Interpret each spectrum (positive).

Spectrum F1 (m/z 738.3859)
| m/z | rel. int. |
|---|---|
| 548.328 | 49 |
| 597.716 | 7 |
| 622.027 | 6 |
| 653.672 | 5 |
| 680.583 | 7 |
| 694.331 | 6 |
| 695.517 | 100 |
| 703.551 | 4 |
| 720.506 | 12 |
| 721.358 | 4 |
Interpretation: Best ion formula, uncertain: C42H57KN3O6+. This ion alone may not settle the call. It comes off at 30.4 min.

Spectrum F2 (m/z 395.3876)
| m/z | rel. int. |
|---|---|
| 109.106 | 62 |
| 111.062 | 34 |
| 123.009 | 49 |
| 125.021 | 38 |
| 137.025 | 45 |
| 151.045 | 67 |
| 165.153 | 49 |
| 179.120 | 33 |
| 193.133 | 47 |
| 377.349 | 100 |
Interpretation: Ion formula C26H51O2+; adduct and structure open. This scan alone may not settle the call. Much of the strong signal is not assigned to this ion. It comes off at 30.7 min.

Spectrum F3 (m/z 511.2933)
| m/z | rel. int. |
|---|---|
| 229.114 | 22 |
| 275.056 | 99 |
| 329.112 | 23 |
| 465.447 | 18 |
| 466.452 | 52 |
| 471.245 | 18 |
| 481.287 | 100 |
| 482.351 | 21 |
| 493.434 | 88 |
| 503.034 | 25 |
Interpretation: Ion formula C29H45NaO4P+; adduct and structure open. This ion alone may not settle the call. It comes off at 31.3 min.

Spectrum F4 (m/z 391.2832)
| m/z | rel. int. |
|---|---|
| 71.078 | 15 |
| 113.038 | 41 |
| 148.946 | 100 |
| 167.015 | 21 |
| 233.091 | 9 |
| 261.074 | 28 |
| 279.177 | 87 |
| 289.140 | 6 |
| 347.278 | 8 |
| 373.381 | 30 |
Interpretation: Best ion formula, uncertain: C24H39O4+. Much of the strong signal is not assigned to this ion. It comes off at 30.8 min.

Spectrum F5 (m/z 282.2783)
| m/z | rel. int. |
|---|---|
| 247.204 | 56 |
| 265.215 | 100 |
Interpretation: Ion formula C18H36NO+; adduct and structure open. This scan alone may not settle the call. Much of the strong signal is not assigned to this ion. It comes off at 31.2 min.

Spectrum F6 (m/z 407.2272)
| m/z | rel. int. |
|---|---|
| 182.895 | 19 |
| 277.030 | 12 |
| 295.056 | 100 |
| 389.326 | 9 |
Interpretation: Ion formula C20H39O4S2+; adduct and structure open. This scan alone may not settle the call. Much of the strong signal is not assigned to this ion. It comes off at 29.9 min.

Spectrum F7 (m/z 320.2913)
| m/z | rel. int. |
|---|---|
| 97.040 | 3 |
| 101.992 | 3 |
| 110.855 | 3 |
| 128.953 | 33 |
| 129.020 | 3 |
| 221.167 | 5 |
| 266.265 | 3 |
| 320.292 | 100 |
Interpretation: Best ion formula, uncertain: C19H39NNaO+. This ion alone may not settle the call. It comes off at 30.6 min.

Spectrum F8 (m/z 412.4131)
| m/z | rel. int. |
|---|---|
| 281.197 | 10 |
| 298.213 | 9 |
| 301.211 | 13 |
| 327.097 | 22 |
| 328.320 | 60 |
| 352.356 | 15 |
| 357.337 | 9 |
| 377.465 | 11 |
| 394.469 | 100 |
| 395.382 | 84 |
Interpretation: Best ion formula, uncertain: C26H54NO2+. It comes off at 29.6 min.

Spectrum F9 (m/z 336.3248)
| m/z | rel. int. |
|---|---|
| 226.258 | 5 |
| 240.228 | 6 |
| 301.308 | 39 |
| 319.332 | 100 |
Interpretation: Best ion formula, uncertain: C22H42NO+. This scan alone may not settle the call. Much of the strong signal is not assigned to this ion. It comes off at 31.7 min.

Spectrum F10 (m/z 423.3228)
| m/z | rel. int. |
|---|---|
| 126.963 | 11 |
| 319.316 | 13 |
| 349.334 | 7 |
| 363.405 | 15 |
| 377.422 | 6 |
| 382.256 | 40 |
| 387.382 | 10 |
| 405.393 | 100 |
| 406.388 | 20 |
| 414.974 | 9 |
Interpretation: Ion formula C27H44NaO2+; adduct and structure open. This ion alone may not settle the call. It comes off at 31.1 min.

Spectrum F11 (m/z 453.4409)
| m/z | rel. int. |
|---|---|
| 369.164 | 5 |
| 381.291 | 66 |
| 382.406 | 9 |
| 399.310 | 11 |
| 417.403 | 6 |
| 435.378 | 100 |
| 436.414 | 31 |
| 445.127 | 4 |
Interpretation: Best ion formula, uncertain: C28H57N2O2+. This scan alone may not settle the call. Much of the strong signal is not assigned to this ion. It comes off at 30.0 min.

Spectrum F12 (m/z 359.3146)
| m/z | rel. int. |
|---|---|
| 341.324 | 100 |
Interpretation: Best ion formula, uncertain: C21H43O4+. This scan alone may not settle the call. Much of the strong signal is not assigned to this ion. It comes off at 30.6 min.

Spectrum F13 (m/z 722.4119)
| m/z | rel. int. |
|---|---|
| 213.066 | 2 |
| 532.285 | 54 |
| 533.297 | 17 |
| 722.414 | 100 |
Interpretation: Best ion formula, uncertain: C42H57N3NaO6+. This scan alone may not settle the call. It comes off at 30.2 min.

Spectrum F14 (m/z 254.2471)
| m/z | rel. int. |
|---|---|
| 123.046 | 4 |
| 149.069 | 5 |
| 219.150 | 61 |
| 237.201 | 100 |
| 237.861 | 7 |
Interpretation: Ion formula C16H32NO+; adduct and structure open. This scan alone may not settle the call. Much of the strong signal is not assigned to this ion. It comes off at 31.5 min.

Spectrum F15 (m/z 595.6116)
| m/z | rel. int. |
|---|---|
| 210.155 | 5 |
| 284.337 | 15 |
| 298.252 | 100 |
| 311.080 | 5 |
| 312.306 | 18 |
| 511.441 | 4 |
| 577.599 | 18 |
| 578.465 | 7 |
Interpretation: Best ion formula, uncertain: C38H79N2O2+. It comes off at 30.9 min.

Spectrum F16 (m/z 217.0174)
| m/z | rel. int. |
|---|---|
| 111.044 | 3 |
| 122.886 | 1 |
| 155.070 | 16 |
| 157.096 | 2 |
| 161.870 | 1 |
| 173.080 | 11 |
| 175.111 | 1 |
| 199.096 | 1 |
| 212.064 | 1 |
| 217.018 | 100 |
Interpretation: Fragments with one fitting formula: 111.044 C6H7O2+. It comes off at 31.0 min.

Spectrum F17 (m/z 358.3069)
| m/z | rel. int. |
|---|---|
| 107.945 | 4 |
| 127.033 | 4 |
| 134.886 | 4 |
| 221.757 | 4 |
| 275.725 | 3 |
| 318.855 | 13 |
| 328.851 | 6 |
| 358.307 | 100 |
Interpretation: Ion formula C22H41NNaO+; adduct and structure open. This ion alone may not settle the call. It comes off at 31.7 min.

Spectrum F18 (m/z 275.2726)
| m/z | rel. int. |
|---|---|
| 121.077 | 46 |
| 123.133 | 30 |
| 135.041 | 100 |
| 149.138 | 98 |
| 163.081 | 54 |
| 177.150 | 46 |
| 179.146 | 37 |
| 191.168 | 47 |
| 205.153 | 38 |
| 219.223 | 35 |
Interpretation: Ion formula C20H35+; adduct and structure open. This scan alone may not settle the call. Much of the strong signal is not assigned to this ion. It comes off at 31.6 min.

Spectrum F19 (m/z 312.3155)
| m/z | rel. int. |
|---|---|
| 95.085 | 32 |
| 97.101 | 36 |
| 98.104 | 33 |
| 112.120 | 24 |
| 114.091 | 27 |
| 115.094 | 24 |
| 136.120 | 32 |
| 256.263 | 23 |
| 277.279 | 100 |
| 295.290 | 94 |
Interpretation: Precursor loses NH3 to 295.290, H2O + NH3 to 277.279. Fragments with one fitting formula: 97.101 C7H13+, 95.085 C7H11+. It comes off at 30.1 min.

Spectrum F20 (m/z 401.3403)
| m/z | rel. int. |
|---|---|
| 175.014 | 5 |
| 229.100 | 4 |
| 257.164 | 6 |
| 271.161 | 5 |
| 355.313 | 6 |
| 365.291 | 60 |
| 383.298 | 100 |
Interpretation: Best ion formula, uncertain: C27H45O2+. This scan alone may not settle the call. Much of the strong signal is not assigned to this ion. It comes off at 31.1 min.

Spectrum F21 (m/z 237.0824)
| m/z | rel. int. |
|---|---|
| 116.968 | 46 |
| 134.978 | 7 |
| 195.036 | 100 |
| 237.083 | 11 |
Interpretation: Likely calcium adduct ion: CaC8H21O3S+. Confidence 0.93. It comes off at 30.3 min.

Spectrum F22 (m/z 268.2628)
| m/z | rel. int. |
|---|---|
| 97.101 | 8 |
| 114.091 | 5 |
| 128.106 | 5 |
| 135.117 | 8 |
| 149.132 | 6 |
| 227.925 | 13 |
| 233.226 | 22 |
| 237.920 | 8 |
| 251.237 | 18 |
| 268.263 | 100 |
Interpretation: Tentatively the lipid FA 17:1 amide (C17H33NO, [M+H]+). Confidence 0.60. It comes off at 30.9 min.
Peak formulas, by exact mass: 97.101: C7H13+; 114.091: C6H12NO+; 128.106: C7H14NO+; 135.117: C10H15+; 233.226: C17H29+; 251.237: C17H31O+; 268.263: C17H34NO+ precursor

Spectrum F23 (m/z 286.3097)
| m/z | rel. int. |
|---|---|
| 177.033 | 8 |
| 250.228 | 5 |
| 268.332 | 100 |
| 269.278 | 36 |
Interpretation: Best ion formula, uncertain: C18H40NO+. It comes off at 30.2 min.

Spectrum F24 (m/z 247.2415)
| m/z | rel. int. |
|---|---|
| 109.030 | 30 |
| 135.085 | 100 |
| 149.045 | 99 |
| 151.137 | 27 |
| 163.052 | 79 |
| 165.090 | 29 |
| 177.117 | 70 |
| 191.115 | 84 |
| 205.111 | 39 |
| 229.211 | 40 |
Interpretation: Ion formula C18H31+; adduct and structure open. This scan alone may not settle the call. Much of the strong signal is not assigned to this ion. It comes off at 29.9 min.

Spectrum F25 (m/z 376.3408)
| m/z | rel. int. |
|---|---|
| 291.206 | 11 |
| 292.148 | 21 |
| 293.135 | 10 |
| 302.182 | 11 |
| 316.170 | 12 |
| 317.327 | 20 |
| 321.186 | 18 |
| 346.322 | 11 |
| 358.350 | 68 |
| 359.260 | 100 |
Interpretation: Best ion formula, uncertain: C21H46NO4+. This scan alone may not settle the call. It comes off at 30.7 min.

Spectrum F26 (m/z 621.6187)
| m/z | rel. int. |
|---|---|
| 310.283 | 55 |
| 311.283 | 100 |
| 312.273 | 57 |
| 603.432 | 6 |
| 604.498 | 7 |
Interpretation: Best ion formula, uncertain: C40H79N2O2+. The selected precursor is its M+2 isotope peak. It comes off at 30.3 min.

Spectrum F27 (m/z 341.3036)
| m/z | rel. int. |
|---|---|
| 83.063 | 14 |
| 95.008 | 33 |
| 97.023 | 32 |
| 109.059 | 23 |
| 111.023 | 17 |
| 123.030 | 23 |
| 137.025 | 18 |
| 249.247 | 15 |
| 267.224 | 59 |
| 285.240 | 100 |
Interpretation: Ion formula C21H41O3+; adduct and structure open. This scan alone may not settle the call. It comes off at 30.5 min.

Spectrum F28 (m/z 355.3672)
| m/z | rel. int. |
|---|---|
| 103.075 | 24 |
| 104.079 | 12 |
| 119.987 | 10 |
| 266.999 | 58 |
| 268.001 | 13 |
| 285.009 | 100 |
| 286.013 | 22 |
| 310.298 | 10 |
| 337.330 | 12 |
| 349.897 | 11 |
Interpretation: Reads as siloxane background ion. Confidence 0.95. It comes off at 30.0 min.

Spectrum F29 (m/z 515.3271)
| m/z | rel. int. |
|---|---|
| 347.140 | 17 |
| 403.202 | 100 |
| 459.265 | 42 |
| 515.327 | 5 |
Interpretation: Ion C31H48O4P+, likely [M+H]+ of C31H47O4P; structure open. Confidence 0.85. It comes off at 31.3 min.
Peak formulas, by exact mass: 347.140: C19H24O4P+; 403.202: C23H32O4P+; 459.265: C27H40O4P+; 515.327: C31H48O4P+ precursor

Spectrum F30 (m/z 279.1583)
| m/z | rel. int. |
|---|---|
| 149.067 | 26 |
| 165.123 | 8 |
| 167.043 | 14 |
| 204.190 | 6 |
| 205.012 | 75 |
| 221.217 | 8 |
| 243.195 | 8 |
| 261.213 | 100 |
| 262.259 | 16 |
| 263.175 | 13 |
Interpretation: Best ion formula, uncertain: C16H23O4+. Much of the strong signal is not assigned to this ion. It comes off at 31.3 min.

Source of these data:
Sample origin: Homo sapiens
Mass spectrometer: LTQ Orbitrap Velos
Preparation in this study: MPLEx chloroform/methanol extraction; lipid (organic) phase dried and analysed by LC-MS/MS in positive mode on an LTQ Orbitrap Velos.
This injection: material: Calu-3 2B4 cells; method: lipidomics, positive mode; treatment: MERS-CoV delta16 mutant infection; time: 12 hours
Study: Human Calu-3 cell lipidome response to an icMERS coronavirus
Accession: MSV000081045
